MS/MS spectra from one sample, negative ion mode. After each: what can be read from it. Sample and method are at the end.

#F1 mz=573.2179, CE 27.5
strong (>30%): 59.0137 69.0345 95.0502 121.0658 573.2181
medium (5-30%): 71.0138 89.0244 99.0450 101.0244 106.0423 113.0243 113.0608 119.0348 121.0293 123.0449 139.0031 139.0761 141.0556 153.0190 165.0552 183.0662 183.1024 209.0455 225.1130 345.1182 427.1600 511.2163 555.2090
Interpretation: Formula candidates: C31H33N4O5S- (score 0.28, explains 100%). Neutral losses: H2O to 555.2090. Small ions: 121.0658 C8H9O-, 69.0345 C4H5O-, 59.0137 C2H3O2-.

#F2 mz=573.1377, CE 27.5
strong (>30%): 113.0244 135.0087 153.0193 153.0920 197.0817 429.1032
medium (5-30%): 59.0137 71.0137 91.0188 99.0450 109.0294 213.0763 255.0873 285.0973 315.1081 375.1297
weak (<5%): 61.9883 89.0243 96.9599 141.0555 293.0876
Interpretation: Assigned ions: 375.1297 C16H23O10-, 197.0817 C10H13O4-, 153.0920 C9H13O2-, 153.0193 C7H5O4-, 113.0244 C5H5O3-, 109.0294 C6H5O2-. Tentative composition C25H30ClO13-. (p = 0.63).

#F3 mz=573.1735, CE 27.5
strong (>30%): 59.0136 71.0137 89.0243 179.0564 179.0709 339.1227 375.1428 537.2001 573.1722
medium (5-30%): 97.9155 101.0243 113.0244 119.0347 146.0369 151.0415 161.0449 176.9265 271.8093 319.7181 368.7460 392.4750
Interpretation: Small ions: 89.0243 C3H5O3-, 71.0137 C3H3O2-, 59.0136 C2H3O2-.

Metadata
Study organism: Osmanthus fragrans
Acquired on: Q Exactive
Dataset: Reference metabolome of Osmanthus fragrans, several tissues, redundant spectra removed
